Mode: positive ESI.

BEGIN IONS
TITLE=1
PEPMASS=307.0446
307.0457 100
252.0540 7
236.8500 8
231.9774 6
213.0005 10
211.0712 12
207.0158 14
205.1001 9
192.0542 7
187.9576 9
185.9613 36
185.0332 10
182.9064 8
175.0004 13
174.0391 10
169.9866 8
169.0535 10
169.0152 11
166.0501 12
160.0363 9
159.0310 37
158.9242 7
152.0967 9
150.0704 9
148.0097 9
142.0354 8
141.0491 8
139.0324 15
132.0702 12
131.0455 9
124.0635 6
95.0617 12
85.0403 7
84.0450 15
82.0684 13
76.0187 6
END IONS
Low-mass fragments fit 85.0403 C3H5N2O+, 84.0450 C4H6NO+. No confident formula. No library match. tR 0.4 min.

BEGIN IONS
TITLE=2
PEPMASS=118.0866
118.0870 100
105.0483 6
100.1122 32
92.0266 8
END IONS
Composition C5H12NO2+; not identified further. tR 0.4 min.

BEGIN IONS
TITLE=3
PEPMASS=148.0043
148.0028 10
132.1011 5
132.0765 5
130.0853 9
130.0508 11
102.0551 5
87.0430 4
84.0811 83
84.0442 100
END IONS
Ion formula probably C2H7NNaO3S+. Another ion of the same compound would help confirm this. Much of the strong signal is not assigned to this ion. tR 0.3 min.

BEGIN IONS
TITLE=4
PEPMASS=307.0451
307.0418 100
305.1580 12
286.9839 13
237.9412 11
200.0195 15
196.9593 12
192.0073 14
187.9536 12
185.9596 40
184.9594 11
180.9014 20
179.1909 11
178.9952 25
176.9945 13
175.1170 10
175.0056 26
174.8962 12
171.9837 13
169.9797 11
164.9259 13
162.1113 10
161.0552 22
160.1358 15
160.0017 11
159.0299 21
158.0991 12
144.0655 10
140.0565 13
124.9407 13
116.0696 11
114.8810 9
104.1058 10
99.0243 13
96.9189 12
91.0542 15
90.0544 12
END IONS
Low-mass fragments fit 144.0655 C6H10NO3+, 91.0542 C7H7+, 90.0544 C3H8NO2+. No confident formula. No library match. tR 0.4 min.

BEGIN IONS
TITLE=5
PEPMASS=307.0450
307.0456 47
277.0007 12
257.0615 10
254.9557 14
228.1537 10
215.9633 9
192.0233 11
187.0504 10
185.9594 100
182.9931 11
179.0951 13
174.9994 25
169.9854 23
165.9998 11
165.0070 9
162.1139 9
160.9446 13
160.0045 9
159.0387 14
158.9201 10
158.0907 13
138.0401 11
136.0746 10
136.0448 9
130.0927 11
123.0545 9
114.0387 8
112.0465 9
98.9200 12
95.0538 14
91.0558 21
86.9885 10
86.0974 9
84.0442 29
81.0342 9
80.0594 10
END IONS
Low-mass fragments fit 86.0974 C5H12N+, 84.0442 C4H6NO+, 81.0342 C5H5O+. No confident formula. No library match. tR 0.4 min.

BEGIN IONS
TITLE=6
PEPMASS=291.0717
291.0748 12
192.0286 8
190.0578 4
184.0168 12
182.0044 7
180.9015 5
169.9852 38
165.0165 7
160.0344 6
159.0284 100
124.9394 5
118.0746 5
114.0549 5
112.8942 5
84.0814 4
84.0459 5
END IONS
Tentatively Inosine, O=c1nc[nH]c2c1ncn2C1OC(CO)C(O)C1O (C10H12N4O5, [M+Na]+). Class: Purine nucleosides. A better scan would help confirm this. tR 0.4 min.
Annotated peaks: m/z 84.0814 C5H10N+; m/z 114.0549 C5H8NO2+; m/z 159.0284 C5H4N4NaO+; m/z 190.0578 C7H9N3NaO2+; m/z 192.0286 C9H6NO4+
Candidates for C10H12N4O5 [M+Na]+, with the chance of each: Inosine, O=c1nc[nH]c2c1ncn2C1OC(CO)C(O)C1O: 0.68; Allopurinol riboside, OCC1OC(n2ncc3c(O)ncnc32)C(O)C1O: 0.04; none of these: 0.28

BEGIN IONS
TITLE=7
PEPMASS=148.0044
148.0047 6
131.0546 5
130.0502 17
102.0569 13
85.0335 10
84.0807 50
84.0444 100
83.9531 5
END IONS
Ion formula probably C2H7NNaO3S+. Another ion of the same compound would help confirm this. Much of the strong signal is not assigned to this ion. tR 0.3 min.

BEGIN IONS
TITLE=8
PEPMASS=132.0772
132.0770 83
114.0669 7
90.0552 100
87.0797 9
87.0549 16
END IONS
[M+H]+ of C4H9N3O2, probably Creatine, CN(CC(=O)O)C(=N)N. Class: Carboxylic acids and derivatives. tR 0.3 min.
Annotated peaks: m/z 87.0549 C3H7N2O+; m/z 90.0552 C3H8NO2+; m/z 114.0669 C4H8N3O+; m/z 132.0770 C4H10N3O2+ precursor
Candidates for C4H9N3O2 [M+H]+, with the chance of each: Creatine, CN(CC(=O)O)C(=N)N: 0.86; none of these: 0.14

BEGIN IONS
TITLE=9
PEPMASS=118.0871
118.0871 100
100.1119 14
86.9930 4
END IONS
Ion formula probably C5H12NO2+. A better scan would help confirm this. tR 0.4 min.

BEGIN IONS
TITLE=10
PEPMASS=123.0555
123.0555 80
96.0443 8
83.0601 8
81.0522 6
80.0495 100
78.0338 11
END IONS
[M+H]+ of C6H6N2O, probably Nicotinamide, NC(=O)c1cccnc1. Class: Pyridines and derivatives. tR 0.3 min.
Annotated peaks: m/z 78.0338 C5H4N+; m/z 80.0495 C5H6N+; m/z 96.0443 C5H6NO+; m/z 123.0555 C6H7N2O+ precursor
Candidates for C6H6N2O [M+H]+, with the chance of each: Nicotinamide, NC(=O)c1cccnc1: 0.89; none of these: 0.11

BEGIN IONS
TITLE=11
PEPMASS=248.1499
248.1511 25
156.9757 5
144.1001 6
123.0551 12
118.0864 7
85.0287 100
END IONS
Composition C11H22NO5+; not identified further. A better scan would help confirm this. tR 0.4 min.
Annotated peaks: m/z 85.0287 C4H5O2+; m/z 118.0864 C5H12NO2+; m/z 248.1511 C11H22NO5+ precursor

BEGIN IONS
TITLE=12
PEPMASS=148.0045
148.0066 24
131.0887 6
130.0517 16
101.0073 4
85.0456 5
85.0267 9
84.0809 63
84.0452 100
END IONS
Ion formula probably C2H7NNaO3S+. Another ion of the same compound would help confirm this. Much of the strong signal is not assigned to this ion. tR 0.3 min.

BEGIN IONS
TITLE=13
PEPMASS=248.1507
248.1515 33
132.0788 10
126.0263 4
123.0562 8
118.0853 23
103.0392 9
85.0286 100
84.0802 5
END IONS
Tentatively the lipid CAR 4:0;O (C11H21NO5, [M+H]+). tR 0.4 min.
Annotated peaks: m/z 84.0802 C5H10N+; m/z 85.0286 C4H5O2+; m/z 103.0392 C4H7O3+; m/z 118.0853 C5H12NO2+; m/z 248.1515 C11H22NO5+ precursor

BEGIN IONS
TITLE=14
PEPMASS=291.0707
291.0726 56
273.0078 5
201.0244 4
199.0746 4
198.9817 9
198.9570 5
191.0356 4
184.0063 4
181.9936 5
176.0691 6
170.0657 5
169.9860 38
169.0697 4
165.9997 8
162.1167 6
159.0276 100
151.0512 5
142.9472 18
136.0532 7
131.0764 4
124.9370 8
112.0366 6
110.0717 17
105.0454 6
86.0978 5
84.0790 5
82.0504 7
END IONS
Tentatively Inosine, O=c1nc[nH]c2c1ncn2C1OC(CO)C(O)C1O (C10H12N4O5, [M+Na]+). Class: Purine nucleosides. A better scan would help confirm this. tR 0.4 min.
Annotated peaks: m/z 105.0454 C6H5N2+; m/z 110.0717 C5H8N3+; m/z 112.0366 C3H7NNaO2+; m/z 159.0276 C5H4N4NaO+; m/z 176.0691 C8H11NNaO2+; m/z 291.0726 C10H12N4NaO5+ precursor
Candidates for C10H12N4O5 [M+Na]+, with the chance of each: Inosine, O=c1nc[nH]c2c1ncn2C1OC(CO)C(O)C1O: 0.68; Allopurinol riboside, OCC1OC(n2ncc3c(O)ncnc32)C(O)C1O: 0.04; none of these: 0.28

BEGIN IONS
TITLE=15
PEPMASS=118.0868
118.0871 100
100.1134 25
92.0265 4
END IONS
Ion formula probably C5H12NO2+. A better scan would help confirm this. tR 0.4 min.

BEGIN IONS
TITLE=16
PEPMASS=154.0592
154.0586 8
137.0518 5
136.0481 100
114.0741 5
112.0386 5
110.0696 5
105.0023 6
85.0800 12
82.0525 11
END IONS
Ion formula probably C4H9N3NaO2+. tR 0.3 min.
Annotated peaks: m/z 110.0696 C3H9N3Na+; m/z 136.0481 C4H7N3NaO+; m/z 154.0586 C4H9N3NaO2+ precursor
Candidates for C4H9N3O2 [M+Na]+, with the chance of each: Creatine, CN(CC(=O)O)C(=N)N: 0.37; triazinane-4-carboxylic acid, O=C(O)C1CCNNN1: 0.03; none of these: 0.60

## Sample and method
Mass spectrometer: maXis
Run details: run type: pooled QC
Dataset: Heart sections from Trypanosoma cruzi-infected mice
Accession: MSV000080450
